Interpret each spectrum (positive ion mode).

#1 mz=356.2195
#1 95.0609|0.08 (C5H7N2+)
#2 110.0717|0.28 (C5H8N3+)
#3 114.0666|0.10 (C4H8N3O+)
#4 136.0507|0.05 (C6H6N3O+)
#5 152.0820|0.13 (C7H10N3O+)
#6 154.0975|0.02 (C7H12N3O+)
#7 156.0769|0.09 (C6H10N3O2+)
#8 180.0769|0.03 (C8H10N3O2+)
#9 198.0874|0.07 (C8H12N3O3+)
#10 253.1370|0.10
#11 253.1910|0.05 (C14H25N2O2+)
#12 268.2020|0.36 (C14H26N3O2+ loss of C3H4O3)
#13 294.2175|0.02 (C16H28N3O2+ loss of CH2O3)
#14 310.2126|0.20 (C16H28N3O3+ loss of CH2O2)
#15 312.2063|0.03
#16 314.2074|0.19 (C15H28N3O4+ loss of C2H2O)
#17 338.2071|0.05 (C17H28N3O4+ loss of H2O)
#18 356.2182|1.00 (C17H30N3O5+ precursor)
Call: Tentatively N(alpha)-acetyl-N(tele)-(1,4-dihydroxynonan-3-yl)-histidine, CCCCCC(O)C(CCO)n1cnc(CC(NC(C)=O)C(=O)O)c1 (C17H29N3O5, [M+H]+). Likely class: Carboxylic acids and derivatives. RT 3.3 min.
Structure candidates for C17H29N3O5 [M+H]+, most likely first: N(alpha)-acetyl-N(tele)-(1,4-dihydroxynonan-3-yl)-histidine, CCCCCC(O)C(CCO)n1cnc(CC(NC(C)=O)C(=O)O)c1 (53%); not listed (47%)

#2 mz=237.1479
#1 79.0549|0.34 (C6H7+)
#2 85.0655|0.45 (C5H9O+)
#3 93.0705|0.47 (C7H9+)
#4 117.0703|0.40 (C9H9+)
#5 121.0652|0.66 (C8H9O+)
#6 131.0495|0.62
#7 131.0858|0.44 (C10H11+)
#8 135.0807|0.51 (C9H11O+)
#9 145.0650|0.36
#10 148.0521|0.31 (C9H8O2+•)
#11 149.0599|0.32 (C9H9O2+ loss of C5H12O)
#12 163.0756|0.56 (C10H11O2+ loss of C4H10O)
#13 173.1327|0.53 (C13H17+ loss of CH2O2 + H2O)
#14 177.0548|0.70
#15 191.0704|0.43
#16 201.1276|0.45 (C14H17O+ loss of 2 H2O)
#17 219.1358|0.47
#18 237.1499|1.00 (C14H21O3+ precursor)
Call: The ion is C14H21O3+. RT 3.3 min.

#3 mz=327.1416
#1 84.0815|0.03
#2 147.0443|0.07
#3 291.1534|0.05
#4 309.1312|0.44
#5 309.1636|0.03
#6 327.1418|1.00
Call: Losses from the precursor: H2O to 309.1312. Fragments with one fitting formula: 84.0815 C5H10N+. RT 3.3 min.

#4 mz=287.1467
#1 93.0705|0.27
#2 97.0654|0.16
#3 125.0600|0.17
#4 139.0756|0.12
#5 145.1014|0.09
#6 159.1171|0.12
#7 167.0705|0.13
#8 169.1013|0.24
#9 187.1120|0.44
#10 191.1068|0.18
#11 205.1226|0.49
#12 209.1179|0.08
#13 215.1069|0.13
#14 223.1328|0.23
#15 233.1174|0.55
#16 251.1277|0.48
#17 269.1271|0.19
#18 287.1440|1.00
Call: Fragments with one fitting formula: 169.1013 C13H13+, 159.1171 C12H15+, 145.1014 C11H13+, 97.0654 C6H9O+, 93.0705 C7H9+. RT 3.3 min.

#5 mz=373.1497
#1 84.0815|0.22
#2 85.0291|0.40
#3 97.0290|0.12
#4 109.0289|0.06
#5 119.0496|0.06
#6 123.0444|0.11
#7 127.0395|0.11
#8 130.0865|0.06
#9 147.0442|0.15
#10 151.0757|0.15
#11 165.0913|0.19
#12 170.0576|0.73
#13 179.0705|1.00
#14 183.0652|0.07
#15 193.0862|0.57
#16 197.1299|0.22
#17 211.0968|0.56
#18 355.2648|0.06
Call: Losses from the precursor: C6H10O5 to 211.0968, C6H12O6 to 193.0862. Fragments with one fitting formula: 130.0865 C6H12NO2+, 127.0395 C6H7O3+, 123.0444 C7H7O2+, 109.0289 C6H5O2+, 97.0290 C5H5O2+, 85.0291 C4H5O2+, 84.0815 C5H10N+. Possible markers: 84.0815 (lysine or pipecolate immonium). RT 3.4 min.

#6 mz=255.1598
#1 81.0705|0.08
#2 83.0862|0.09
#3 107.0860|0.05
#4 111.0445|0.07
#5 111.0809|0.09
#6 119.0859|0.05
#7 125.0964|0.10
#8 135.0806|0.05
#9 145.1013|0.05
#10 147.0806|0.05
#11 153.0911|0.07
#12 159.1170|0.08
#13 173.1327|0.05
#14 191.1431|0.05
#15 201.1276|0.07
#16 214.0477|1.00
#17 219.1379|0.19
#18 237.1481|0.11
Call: Tentative composition C14H23O4+. Much of the strong signal is not assigned to this ion. RT 3.4 min.

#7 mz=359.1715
#1 85.0291|0.18 (C4H5O2+)
#2 97.0290|0.04 (C5H5O2+)
#3 107.0860|0.08 (C8H11+)
#4 127.0393|0.05 (C6H7O3+)
#5 133.1015|0.08 (C10H13+)
#6 135.1171|0.21 (C10H15+)
#7 161.0963|0.08 (C11H13O+)
#8 179.1069|0.36 (C11H15O2+)
#9 197.1175|1.00 (C11H17O3+)
#10 359.1664|0.05
Call: [M+H]+ of C17H26O8; a weak lead is CC1(C)CC(OC2OC(CO)C(O)C(O)C2O)CC2(C)OC(=O)C=C12 or something close to it. Likely class: Organooxygen compounds. RT 3.4 min.
Structure candidates for C17H26O8 [M+H]+, most likely first: CC1(C)CC(OC2OC(CO)C(O)C(O)C2O)CC2(C)OC(=O)C=C12 (61%); not listed (39%)

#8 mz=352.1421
#1 88.0399|0.05 (C3H6NO2+)
#2 120.0117|1.00 (C3H6NO2S+)
#3 149.0962|0.09 (C10H13O+)
#4 161.0598|0.04 (C10H9O2+)
#5 177.0911|0.05 (C11H13O2+)
#6 252.1054|0.20 (C13H18NO2S+)
#7 270.1159|0.06 (C13H20NO3S+ loss of CH6O4)
#8 271.1001|0.05 (C13H19O4S+ loss of CH7NO3)
#9 288.1266|0.05 (C13H22NO4S+ loss of CH2O2 + H2O)
#10 298.1109|0.13 (C14H20NO4S+ loss of 3 H2O)
#11 334.1322|0.16 (C14H24NO6S+ loss of H2O)
#12 352.1416|0.12 (C14H26NO7S+ precursor)
Call: Ion C14H26NO7S+, likely [M+H]+ of C14H25NO7S; structure open. RT 3.4 min.

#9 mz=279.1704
#1 82.0658|0.09 (C5H8N+)
#2 84.0814|0.05 (C5H10N+)
#3 86.0970|0.07 (C5H12N+)
#4 94.0657|0.04 (C6H8N+)
#5 120.0810|1.00 (C8H10N+)
#6 122.0602|0.12 (C7H8NO+)
#7 128.0708|0.05 (C6H10NO2+)
#8 132.1021|0.04 (C6H14NO2+)
#9 134.0965|0.09 (C9H12N+)
#10 146.0965|0.09 (C10H12N+)
#11 148.1121|0.21 (C10H14N+)
#12 175.1230|0.25 (C11H15N2+)
#13 191.1179|0.06 (C11H15N2O+ loss of C4H8O2)
#14 192.1019|0.06 (C11H14NO2+ loss of C4H9NO)
#15 219.1129|0.04 (C12H15N2O2+ loss of C3H8O)
#16 237.1233|0.07 (C12H17N2O3+ loss of C3H6)
#17 279.1701|0.08 (C15H23N2O3+ precursor)
Call: [M+H]+ of C15H22N2O3; a weak lead is Phenylalanylisoleucine, CCC(C)C(NC(=O)C(N)Cc1ccccc1)C(=O)O or something close to it. Likely class: Carboxylic acids and derivatives. RT 3.4 min.

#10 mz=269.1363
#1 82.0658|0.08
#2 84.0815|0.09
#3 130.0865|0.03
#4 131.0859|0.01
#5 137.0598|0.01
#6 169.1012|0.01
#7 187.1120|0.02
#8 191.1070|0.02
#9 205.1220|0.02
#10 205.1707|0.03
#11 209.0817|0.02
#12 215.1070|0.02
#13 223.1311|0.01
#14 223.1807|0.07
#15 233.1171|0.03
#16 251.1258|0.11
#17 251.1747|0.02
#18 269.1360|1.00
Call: Losses from the precursor: H2O to 251.1258, CH2O2 to 223.1311. Fragments with one fitting formula: 169.1012 C13H13+, 131.0859 C10H11+, 130.0865 C6H12NO2+, 84.0815 C5H10N+, 82.0658 C5H8N+. Possible markers: 84.0815 (lysine or pipecolate immonium). RT 3.4 min.

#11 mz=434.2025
#1 75.0448|0.05 (C3H7O2+)
#2 83.0498|0.10 (C5H7O+)
#3 85.0291|1.00 (C4H5O2+)
#4 91.0548|0.18 (C7H7+)
#5 97.0290|0.07 (C5H5O2+)
#6 111.0445|0.06 (C6H7O2+)
#7 127.0393|0.05 (C6H7O3+)
#8 129.0549|0.57 (C6H9O3+)
#9 145.0500|0.05 (C6H9O4+)
#10 147.0654|0.20 (C6H11O4+)
#11 164.0920|0.07 (C6H14NO4+)
#12 177.0913|0.04 (C11H13O2+)
#13 193.0860|0.06 (C11H13O3+)
#14 219.1018|0.07 (C13H15O3+)
#15 237.1123|0.15 (C13H17O4+)
Call: [M+NH4]+ of C19H28O10; a weak lead is CC1OC(OC2C(OCc3ccccc3)OC(CO)C(O)C2O)C(O)C(O)C1O or something close to it. RT 3.4 min.
Structure candidates for C19H28O10 [M+NH4]+, most likely first: hydrangeifolin I, CC1OC(OCC2OC(OCc3ccccc3)C(O)C(O)C2O)C(O)C(O)C1O (15%); CC1OC(OC2C(OCc3ccccc3)OC(CO)C(O)C2O)C(O)C(O)C1O (12%); not listed (73%)

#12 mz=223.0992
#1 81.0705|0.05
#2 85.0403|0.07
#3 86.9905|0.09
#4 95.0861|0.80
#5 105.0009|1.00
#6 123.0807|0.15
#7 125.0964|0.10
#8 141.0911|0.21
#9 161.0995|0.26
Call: Candidate ion formulas, none certain: C9H19O4S+ (83% of fragment height). The first would be C9H18O4S as [M+H]+. If C9H19O4S+: assigned ions: 161.0995 C8H17OS+, 141.0911 C8H13O2+, 125.0964 C8H13O+, 123.0807 C8H11O+, 105.0009 C3H5O2S+, 95.0861 C7H11+, 86.9905 C3H3OS+, 81.0705 C6H9+. RT 3.4 min.

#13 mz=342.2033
#1 85.0291|0.20 (C4H5O2+)
#2 86.0971|0.06 (C5H12N+)
#3 87.0447|0.12 (C4H7O2+)
#4 89.0604|0.28 (C4H9O2+)
#5 112.1125|0.23 (C7H14N+)
#6 113.0601|0.21 (C6H9O2+)
#7 116.0710|0.64 (C5H10NO2+)
#8 133.0862|0.29 (C6H13O3+)
#9 135.0807|0.10 (C9H11O+)
#10 142.1228|0.30 (C8H16NO+)
#11 169.1339|0.07 (C9H17N2O+)
#12 173.0923|0.23 (C7H13N2O3+)
#13 199.1443|1.00 (C10H19N2O2+)
#14 227.1392|0.62 (C11H19N2O3+)
#15 255.1705|0.77 (C13H23N2O3+ loss of C3H5NO2)
#16 265.1072|0.10
#17 279.1340|0.14 (C14H19N2O4+ loss of C2H9NO)
#18 307.1753|0.15
Call: Ion C16H28N3O5+, likely [M+H]+ of C16H27N3O5; structure open. RT 3.5 min.

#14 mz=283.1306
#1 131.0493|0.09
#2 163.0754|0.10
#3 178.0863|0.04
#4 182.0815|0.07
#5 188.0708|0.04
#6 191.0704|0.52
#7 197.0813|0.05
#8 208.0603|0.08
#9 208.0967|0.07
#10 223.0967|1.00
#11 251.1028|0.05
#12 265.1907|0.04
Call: Probably not a sample metabolite as such: calcium adduct ion, CaC9H25NO6+. RT 3.5 min.

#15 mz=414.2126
#1 206.1541|0.11 (C13H20NO+)
#2 234.1490|0.25 (C14H20NO2+)
#3 252.1595|1.00 (C14H22NO3+)
#4 414.2129|0.05 (C20H32NO8+ precursor)
Call: Tentative composition C20H32NO8+. RT 3.5 min.

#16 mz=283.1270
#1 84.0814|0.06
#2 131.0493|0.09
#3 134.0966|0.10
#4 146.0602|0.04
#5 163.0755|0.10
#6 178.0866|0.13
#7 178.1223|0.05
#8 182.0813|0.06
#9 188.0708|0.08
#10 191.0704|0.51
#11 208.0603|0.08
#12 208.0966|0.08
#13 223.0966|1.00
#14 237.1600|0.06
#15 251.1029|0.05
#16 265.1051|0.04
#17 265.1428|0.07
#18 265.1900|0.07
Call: Tentative composition C11H20N2NaO5+. This ion alone may not settle the call. RT 3.5 min.

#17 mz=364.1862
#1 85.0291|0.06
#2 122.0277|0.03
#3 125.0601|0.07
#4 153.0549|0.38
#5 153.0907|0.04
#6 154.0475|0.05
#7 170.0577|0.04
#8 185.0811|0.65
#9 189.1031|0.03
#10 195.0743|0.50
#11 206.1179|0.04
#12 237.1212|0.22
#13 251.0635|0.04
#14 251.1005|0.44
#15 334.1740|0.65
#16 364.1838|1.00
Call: Fragments with one fitting formula: 125.0601 C7H9O2+, 85.0291 C4H5O2+. RT 3.5 min.

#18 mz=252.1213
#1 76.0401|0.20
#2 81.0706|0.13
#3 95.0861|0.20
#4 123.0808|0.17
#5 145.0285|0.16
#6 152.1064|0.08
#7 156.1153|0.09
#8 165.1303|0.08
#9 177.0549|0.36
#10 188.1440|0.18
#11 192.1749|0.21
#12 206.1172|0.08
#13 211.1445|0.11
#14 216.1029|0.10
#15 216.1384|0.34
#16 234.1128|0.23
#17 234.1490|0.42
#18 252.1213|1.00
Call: The ion is C11H19NNaO4+. This ion alone may not settle the call. RT 3.5 min.

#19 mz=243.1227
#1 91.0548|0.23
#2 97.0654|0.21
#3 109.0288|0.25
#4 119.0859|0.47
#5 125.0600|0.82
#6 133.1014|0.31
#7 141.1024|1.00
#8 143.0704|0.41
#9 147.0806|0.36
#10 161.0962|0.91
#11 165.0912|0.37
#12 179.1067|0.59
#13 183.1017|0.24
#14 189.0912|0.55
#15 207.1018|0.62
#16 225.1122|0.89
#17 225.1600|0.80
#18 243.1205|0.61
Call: Losses from the precursor: H2O to 225.1122, 2 H2O to 207.1018, 3 H2O to 189.0912, CH2O2 + H2O to 179.1067. Fragments with one fitting formula: 133.1014 C10H13+, 125.0600 C7H9O2+, 119.0859 C9H11+, 109.0288 C6H5O2+, 97.0654 C6H9O+, 91.0548 C7H7+. Possible markers: 91.0548 (benzyl or tropylium). RT 3.5 min.

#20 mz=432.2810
#1 87.0447|0.05 (C4H7O2+)
#2 89.0603|1.00 (C4H9O2+)
#3 133.0862|0.72 (C6H13O3+)
#4 177.1124|0.21 (C8H17O4+)
#5 415.2541|0.22 (C18H39O10+ loss of NH3)
Call: Likely Nonaethylene glycol, OCCOCCOCCOCCOCCOCCOCCOCCOCCO (C18H38O10, [M+NH4]+). Likely class: Organooxygen compounds. RT 3.6 min.
Structure candidates for C18H38O10 [M+NH4]+, most likely first: Nonaethylene glycol, OCCOCCOCCOCCOCCOCCOCCOCCOCCO (88%); not listed (12%)

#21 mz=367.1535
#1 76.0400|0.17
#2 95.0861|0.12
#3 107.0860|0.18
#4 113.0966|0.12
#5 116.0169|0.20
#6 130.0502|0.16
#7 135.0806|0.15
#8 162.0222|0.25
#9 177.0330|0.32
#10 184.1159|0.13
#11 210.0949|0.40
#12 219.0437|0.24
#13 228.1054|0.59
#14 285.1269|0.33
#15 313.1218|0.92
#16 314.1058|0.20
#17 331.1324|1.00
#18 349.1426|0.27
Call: Candidate ion formulas, none certain: C14H27N2O7S+ (100% of fragment height). The first would be C14H26N2O7S as [M+H]+. If C14H27N2O7S+: fragment formulas: 349.1426 C14H25N2O6S+, 331.1324 C14H23N2O5S+, 314.1058 C14H20NO5S+, 313.1218 C14H21N2O4S+, 285.1269 C13H21N2O3S+, 228.1054 C11H18NO2S+, 219.0437 C7H11N2O4S+, 210.0949 C11H16NOS+, 184.1159 C10H18NS+, 162.0222 C5H8NO3S+, 135.0806 C9H11O+, 130.0502 C5H8NO3+, 116.0169 C4H6NOS+, 113.0966 C7H13O+, 107.0860 C8H11+, 95.0861 C7H11+, 76.0400 C2H6NO2+. Losses from the precursor: H2O to 349.1426, 2 H2O to 331.1324, 3 H2O to 313.1218. RT 3.6 min.

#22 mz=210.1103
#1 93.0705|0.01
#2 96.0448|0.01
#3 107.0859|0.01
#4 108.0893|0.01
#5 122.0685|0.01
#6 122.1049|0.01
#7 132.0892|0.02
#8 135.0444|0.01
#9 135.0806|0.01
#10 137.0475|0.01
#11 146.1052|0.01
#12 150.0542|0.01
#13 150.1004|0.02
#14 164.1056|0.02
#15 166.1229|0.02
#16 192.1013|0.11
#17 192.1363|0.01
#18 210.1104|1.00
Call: The ion is C9H17NNaO3+. This ion alone may not settle the call. RT 3.6 min.

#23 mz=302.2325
#1 85.0290|0.03 (C4H5O2+)
#2 97.1017|0.05 (C7H13+)
#3 114.0553|0.10 (C5H8NO2+)
#4 116.0710|0.09 (C5H10NO2+)
#5 130.0654|0.06 (C9H8N+)
#6 132.0810|0.11 (C9H10N+)
#7 137.1326|0.03 (C10H17+)
#8 144.0809|0.07 (C10H10N+)
#9 155.1432|0.05 (C10H19O+)
#10 159.0918|0.47
#11 170.0601|0.14
#12 171.0765|0.03
#13 172.0757|0.03
#14 257.1283|0.03
#15 266.2115|0.16 (C16H28NO2+ loss of 2 H2O)
#16 284.2221|0.25 (C16H30NO3+ loss of H2O)
#17 285.1235|0.28
#18 302.2326|1.00 (C16H32NO4+ precursor)
Call: Ion C16H32NO4+, likely [M+H]+ of C16H31NO4; structure open. RT 3.6 min.

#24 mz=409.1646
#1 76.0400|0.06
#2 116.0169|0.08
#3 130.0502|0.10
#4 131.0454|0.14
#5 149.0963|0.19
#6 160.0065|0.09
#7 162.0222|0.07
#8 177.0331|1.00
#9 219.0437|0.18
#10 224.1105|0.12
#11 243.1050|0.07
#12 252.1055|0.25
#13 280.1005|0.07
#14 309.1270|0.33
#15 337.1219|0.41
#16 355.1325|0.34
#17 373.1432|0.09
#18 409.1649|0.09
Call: Candidate ion formulas, none certain: C16H29N2O8S+ (97% of fragment height). The first would be C16H28N2O8S as [M+H]+. If C16H29N2O8S+: assigned ions: 373.1432 C16H25N2O6S+, 355.1325 C16H23N2O5S+, 337.1219 C16H21N2O4S+, 309.1270 C15H21N2O3S+, 280.1005 C14H18NO3S+, 252.1055 C13H18NO2S+, 243.1050 C12H19O3S+, 224.1105 C12H18NOS+, 162.0222 C5H8NO3S+, 160.0065 C5H6NO3S+, 149.0963 C10H13O+, 131.0454 C4H7N2O3+, 130.0502 C5H8NO3+, 116.0169 C4H6NOS+, 76.0400 C2H6NO2+. Losses from the precursor: 3 H2O to 355.1325. RT 3.6 min.

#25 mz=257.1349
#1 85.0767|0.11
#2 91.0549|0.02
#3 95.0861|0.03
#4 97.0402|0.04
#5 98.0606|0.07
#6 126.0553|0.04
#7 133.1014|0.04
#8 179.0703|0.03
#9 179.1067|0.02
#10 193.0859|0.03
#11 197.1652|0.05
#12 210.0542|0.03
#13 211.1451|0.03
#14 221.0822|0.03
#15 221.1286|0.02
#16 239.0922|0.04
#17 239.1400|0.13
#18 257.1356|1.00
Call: Fragments with one fitting formula: 133.1014 C10H13+, 95.0861 C7H11+, 91.0549 C7H7+. Possible markers: 91.0549 (benzyl or tropylium). RT 3.6 min.

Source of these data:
Sample origin: Mus musculus
MS platform: Q Exactive
Preparation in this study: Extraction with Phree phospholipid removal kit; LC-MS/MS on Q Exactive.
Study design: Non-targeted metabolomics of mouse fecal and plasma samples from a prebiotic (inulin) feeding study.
Treatment: inulin prebiotic
Extract: Phree phospholipid removal kit
Data set: Plasma and Fecal Samples
